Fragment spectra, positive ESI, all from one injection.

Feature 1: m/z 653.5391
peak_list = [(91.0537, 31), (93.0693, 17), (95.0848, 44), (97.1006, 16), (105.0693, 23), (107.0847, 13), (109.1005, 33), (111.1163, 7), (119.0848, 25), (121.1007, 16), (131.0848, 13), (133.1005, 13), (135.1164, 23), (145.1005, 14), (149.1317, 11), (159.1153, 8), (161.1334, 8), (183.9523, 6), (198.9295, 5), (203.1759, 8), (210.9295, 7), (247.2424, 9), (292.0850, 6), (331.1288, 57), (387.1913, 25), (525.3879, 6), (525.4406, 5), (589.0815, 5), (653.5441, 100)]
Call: Fragments with one fitting formula: 149.1317 C11H17+, 145.1005 C11H13+, 135.1164 C10H15+, 133.1005 C10H13+, 131.0848 C10H11+, 121.1007 C9H13+, 119.0848 C9H11+, 111.1163 C8H15+, 109.1005 C8H13+, 107.0847 C8H11+, 105.0693 C8H9+, 97.1006 C7H13+, 95.0848 C7H11+, 93.0693 C7H9+, 91.0537 C7H7+. Possible markers: 91.0537 (benzyl or tropylium). tR 49.9 min.

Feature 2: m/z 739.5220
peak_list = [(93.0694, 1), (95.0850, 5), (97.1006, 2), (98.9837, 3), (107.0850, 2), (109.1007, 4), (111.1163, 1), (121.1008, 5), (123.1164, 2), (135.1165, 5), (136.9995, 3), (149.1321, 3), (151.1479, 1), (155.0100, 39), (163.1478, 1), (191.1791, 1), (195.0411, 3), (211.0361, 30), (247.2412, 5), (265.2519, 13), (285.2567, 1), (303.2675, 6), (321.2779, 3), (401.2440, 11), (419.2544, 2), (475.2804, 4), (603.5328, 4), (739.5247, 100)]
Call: Formula candidates: C42H76O8P+ 0.73. The first would be C42H75O8P as [M+H]+. Under C42H76O8P+: fragment formulas: 603.5328 C39H71O4+, 475.2804 C24H44O7P+, 419.2544 C21H40O6P+, 401.2440 C21H38O5P+, 321.2779 C21H37O2+, 303.2675 C21H35O+, 265.2519 C18H33O+, 247.2412 C18H31+, 211.0361 C6H12O6P+, 195.0411 C6H12O5P+, 155.0100 C3H8O5P+, 149.1321 C11H17+, 136.9995 C3H6O4P+, 135.1165 C10H15+, 123.1164 C9H15+, 121.1008 C9H13+, 109.1007 C8H13+, 107.0850 C8H11+, 98.9837 H4O4P+, 97.1006 C7H13+, 95.0850 C7H11+. tR 49.5 min.

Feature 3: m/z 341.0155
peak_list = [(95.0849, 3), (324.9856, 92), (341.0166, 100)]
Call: Formula candidates: C14H14ClN2O2S2+ 0.47. tR 50.7 min.

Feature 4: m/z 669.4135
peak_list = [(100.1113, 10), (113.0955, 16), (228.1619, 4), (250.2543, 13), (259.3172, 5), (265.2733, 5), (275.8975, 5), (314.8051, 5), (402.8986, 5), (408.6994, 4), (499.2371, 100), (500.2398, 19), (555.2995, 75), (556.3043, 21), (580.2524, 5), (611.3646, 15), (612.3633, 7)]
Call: Fragments with one fitting formula: 113.0955 C7H13O+, 100.1113 C6H14N+. tR 50.0 min.

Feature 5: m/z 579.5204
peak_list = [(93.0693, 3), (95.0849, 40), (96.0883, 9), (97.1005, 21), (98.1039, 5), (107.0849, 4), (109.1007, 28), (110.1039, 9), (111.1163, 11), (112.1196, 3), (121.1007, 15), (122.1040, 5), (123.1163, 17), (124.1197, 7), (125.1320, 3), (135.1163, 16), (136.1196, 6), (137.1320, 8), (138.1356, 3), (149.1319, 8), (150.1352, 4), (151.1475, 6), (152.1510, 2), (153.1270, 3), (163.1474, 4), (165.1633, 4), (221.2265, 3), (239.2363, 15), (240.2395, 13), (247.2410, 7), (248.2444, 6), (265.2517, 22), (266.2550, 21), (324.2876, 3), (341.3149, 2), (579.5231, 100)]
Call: Fragments with one fitting formula: 165.1633 C12H21+, 163.1474 C12H19+, 153.1270 C10H17O+, 151.1475 C11H19+, 149.1319 C11H17+, 137.1320 C10H17+, 135.1163 C10H15+, 125.1320 C9H17+, 123.1163 C9H15+, 121.1007 C9H13+, 111.1163 C8H15+, 109.1007 C8H13+, 107.0849 C8H11+, 97.1005 C7H13+, 95.0849 C7H11+, 93.0693 C7H9+. Formula candidates: C39H67N2O+ 0.14. tR 49.2 min.

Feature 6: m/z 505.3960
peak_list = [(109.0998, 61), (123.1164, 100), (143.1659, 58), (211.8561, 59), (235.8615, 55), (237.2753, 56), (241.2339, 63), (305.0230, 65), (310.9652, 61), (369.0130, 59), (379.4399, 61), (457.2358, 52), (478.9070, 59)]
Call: Best ion formula, uncertain: C30H53N2O4+. tR 50.1 min.

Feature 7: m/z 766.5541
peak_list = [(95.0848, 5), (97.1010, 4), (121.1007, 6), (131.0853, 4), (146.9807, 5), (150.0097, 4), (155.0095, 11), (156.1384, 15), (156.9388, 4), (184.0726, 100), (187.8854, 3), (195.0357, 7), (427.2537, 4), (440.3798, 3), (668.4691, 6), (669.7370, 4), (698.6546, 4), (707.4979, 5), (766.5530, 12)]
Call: A weak lead: PE 35:0;O2, C40H80NO10P, [M+H]+. tR 50.0 min.
Peak formulas, by exact mass: 766.5530 = C40H81NO10P+ (precursor); 184.0726 = C5H15NO4P+; 156.1384 = C9H18NO+; 155.0095 = C3H8O5P+; 121.1007 = C9H13+; 97.1010 = C7H13+; 95.0848 = C7H11+

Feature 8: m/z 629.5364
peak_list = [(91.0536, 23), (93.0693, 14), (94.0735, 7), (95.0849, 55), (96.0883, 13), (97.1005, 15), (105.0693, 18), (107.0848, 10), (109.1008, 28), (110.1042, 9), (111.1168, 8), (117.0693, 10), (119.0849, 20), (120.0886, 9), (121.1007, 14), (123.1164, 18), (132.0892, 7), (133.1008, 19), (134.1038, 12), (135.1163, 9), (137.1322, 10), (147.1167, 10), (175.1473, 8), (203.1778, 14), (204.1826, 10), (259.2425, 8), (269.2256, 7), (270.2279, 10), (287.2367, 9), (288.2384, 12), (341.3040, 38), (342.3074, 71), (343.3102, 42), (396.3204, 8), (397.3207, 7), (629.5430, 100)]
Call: Best ion formula, uncertain: C41H71O4+. The selected precursor is its M+2 isotope peak. tR 50.3 min.

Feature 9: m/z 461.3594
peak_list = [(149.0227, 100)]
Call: Best ion formula, uncertain: C29H49O4+. This scan alone may not settle the call. tR 50.5 min.
Peak formulas, by exact mass: 149.0227 = C8H5O3+

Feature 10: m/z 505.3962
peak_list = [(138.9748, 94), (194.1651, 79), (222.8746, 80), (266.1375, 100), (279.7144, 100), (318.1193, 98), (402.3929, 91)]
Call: Best ion formula, uncertain: C30H53N2O4+. This scan alone may not settle the call. tR 47.9 min.

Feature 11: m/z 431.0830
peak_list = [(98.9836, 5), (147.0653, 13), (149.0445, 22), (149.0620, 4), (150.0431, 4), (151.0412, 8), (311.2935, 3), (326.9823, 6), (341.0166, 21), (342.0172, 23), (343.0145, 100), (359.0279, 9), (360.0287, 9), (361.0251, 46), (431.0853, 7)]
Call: Reads as metal adduct ion. tR 50.7 min.

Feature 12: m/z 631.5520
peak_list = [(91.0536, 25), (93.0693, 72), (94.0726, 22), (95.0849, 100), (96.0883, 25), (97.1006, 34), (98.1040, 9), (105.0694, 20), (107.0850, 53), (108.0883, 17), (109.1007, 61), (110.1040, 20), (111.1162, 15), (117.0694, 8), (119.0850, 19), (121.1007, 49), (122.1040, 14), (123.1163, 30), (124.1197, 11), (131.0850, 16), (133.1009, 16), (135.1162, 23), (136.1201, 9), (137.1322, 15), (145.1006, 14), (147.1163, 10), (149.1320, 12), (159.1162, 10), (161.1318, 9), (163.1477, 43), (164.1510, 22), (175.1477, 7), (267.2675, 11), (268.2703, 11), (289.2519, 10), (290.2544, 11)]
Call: Fragments with one fitting formula: 163.1477 C12H19+, 161.1318 C12H17+, 159.1162 C12H15+, 149.1320 C11H17+, 147.1163 C11H15+, 145.1006 C11H13+, 137.1322 C10H17+, 135.1162 C10H15+, 133.1009 C10H13+, 131.0850 C10H11+, 123.1163 C9H15+, 121.1007 C9H13+, 119.0850 C9H11+, 117.0694 C9H9+, 111.1162 C8H15+, 109.1007 C8H13+, 107.0850 C8H11+, 105.0694 C8H9+, 97.1006 C7H13+, 95.0849 C7H11+, 93.0693 C7H9+, 91.0536 C7H7+. Possible markers: 91.0536 (benzyl or tropylium). Formula candidates: C43H71N2O+ 0.38. tR 51.7 min.

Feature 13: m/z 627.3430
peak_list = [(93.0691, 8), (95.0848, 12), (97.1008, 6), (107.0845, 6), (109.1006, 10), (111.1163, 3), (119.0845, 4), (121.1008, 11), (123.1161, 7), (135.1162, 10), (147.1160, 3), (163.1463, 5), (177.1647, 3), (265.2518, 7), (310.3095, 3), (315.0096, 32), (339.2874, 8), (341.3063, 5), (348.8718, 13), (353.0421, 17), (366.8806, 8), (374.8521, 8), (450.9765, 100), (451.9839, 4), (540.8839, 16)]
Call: Fragments with one fitting formula: 135.1162 C10H15+, 123.1161 C9H15+, 121.1008 C9H13+, 109.1006 C8H13+, 107.0845 C8H11+, 97.1008 C7H13+, 95.0848 C7H11+, 93.0691 C7H9+. tR 48.6 min.

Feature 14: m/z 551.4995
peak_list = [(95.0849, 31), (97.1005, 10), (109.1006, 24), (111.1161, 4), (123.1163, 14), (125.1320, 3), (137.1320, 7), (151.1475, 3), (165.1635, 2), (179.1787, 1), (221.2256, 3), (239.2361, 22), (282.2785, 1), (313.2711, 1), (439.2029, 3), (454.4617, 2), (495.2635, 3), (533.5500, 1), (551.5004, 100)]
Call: Ion formula C35H67O4+; adduct and structure open. Likely class: Glycerolipids. tR 48.3 min.
Peak formulas, by exact mass: 551.5004 = C35H67O4+ (precursor); 239.2361 = C16H31O+; 221.2256 = C16H29+; 165.1635 = C12H21+; 151.1475 = C11H19+; 137.1320 = C10H17+; 125.1320 = C9H17+; 123.1163 = C9H15+; 111.1161 = C8H15+; 109.1006 = C8H13+; 97.1005 = C7H13+; 95.0849 = C7H11+

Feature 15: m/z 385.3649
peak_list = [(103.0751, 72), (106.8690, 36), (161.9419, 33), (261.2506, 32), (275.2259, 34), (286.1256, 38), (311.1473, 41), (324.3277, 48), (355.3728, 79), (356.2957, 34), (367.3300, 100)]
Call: Best ion formula, uncertain: C24H49O3+. Another ion of the same compound would help confirm this. tR 49.3 min.

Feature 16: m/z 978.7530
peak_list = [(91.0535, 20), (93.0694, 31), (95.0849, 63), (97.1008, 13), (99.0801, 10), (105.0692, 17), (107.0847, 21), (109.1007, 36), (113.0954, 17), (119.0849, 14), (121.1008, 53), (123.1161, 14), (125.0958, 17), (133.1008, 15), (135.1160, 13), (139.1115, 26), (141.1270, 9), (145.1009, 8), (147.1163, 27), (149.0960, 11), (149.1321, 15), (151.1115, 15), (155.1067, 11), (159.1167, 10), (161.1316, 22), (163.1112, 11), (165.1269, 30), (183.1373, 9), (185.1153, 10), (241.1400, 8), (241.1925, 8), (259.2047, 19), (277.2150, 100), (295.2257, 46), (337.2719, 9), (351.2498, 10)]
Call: C57H104NO11+; most likely C57H100O11 as [M+NH4]+. No structure assigned. Likely class: Glycerolipids. tR 49.3 min.
Peak formulas, by exact mass: 337.2719 = C21H37O3+; 295.2257 = C18H31O3+; 277.2150 = C18H29O2+; 259.2047 = C18H27O+; 183.1373 = C11H19O2+; 165.1269 = C11H17O+; 163.1112 = C11H15O+; 161.1316 = C12H17+; 159.1167 = C12H15+; 155.1067 = C9H15O2+; 151.1115 = C10H15O+; 149.1321 = C11H17+; 149.0960 = C10H13O+; 147.1163 = C11H15+; 145.1009 = C11H13+; 141.1270 = C9H17O+; 139.1115 = C9H15O+; 135.1160 = C10H15+; 133.1008 = C10H13+; 125.0958 = C8H13O+; 123.1161 = C9H15+; 121.1008 = C9H13+; 119.0849 = C9H11+; 113.0954 = C7H13O+; 109.1007 = C8H13+; 107.0847 = C8H11+; 105.0692 = C8H9+; 99.0801 = C6H11O+; 97.1008 = C7H13+; 95.0849 = C7H11+; 93.0694 = C7H9+; 91.0535 = C7H7+

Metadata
Species: Homo sapiens
Instrument: LTQ Orbitrap Velos
Preparation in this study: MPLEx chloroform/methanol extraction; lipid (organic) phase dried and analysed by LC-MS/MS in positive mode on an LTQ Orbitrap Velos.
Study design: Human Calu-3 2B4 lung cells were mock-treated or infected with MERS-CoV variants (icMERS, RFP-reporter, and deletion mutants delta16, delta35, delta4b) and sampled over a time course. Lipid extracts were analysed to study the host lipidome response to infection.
Method: lipidomics, positive mode
Material: Calu-3 2B4 cells
Treatment: MERS-CoV delta4b mutant infection
Time: 24 hours
Title: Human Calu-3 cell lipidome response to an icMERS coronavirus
